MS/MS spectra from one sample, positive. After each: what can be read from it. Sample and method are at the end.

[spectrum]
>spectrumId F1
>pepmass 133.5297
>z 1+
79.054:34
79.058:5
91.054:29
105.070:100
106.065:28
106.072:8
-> Not annotated. RT = 12.3 min

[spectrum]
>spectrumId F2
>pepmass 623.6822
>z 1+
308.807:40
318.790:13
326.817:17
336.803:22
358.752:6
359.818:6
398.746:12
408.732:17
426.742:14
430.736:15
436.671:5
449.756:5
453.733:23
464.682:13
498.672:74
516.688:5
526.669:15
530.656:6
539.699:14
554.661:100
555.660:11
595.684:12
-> Reads as inorganic or metal-containing ion. RT = 12.3 min

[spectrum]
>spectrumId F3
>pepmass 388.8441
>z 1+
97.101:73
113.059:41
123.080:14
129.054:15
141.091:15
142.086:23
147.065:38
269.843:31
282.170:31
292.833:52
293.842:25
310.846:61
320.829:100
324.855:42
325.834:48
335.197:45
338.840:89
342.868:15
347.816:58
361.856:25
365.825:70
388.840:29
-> Reads as inorganic or metal-containing ion. This scan alone may not settle the call. RT = 12.4 min

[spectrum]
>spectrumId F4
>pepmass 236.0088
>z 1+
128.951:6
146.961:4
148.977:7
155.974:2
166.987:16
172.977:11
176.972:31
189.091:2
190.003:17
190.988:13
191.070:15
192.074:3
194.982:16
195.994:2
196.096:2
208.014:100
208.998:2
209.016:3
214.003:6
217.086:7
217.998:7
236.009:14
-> Losses from the precursor: CO to 208.014, CH3NO to 190.988, CH2O2 to 190.003. RT = 12.5 min

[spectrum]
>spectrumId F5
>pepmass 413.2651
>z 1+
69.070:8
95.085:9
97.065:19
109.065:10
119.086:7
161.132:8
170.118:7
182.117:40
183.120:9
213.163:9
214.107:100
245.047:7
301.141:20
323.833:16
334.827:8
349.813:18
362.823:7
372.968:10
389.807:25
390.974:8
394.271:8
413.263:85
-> Small ions: 170.118 C9H16NO2+, 119.086 C9H11+, 109.065 C7H9O+, 97.065 C6H9O+, 95.085 C7H11+, 69.070 C5H9+. RT = 12.5 min

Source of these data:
Organism: Alternaria
Mass spectrometer: Q Exactive
Time: 3 weeks
Material: fungal culture extract
Method: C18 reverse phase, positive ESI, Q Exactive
Extract: ethyl acetate
Dataset: Chemical and Genetic Fungal Diversity
Tags: LCMS, ALTERNARIA
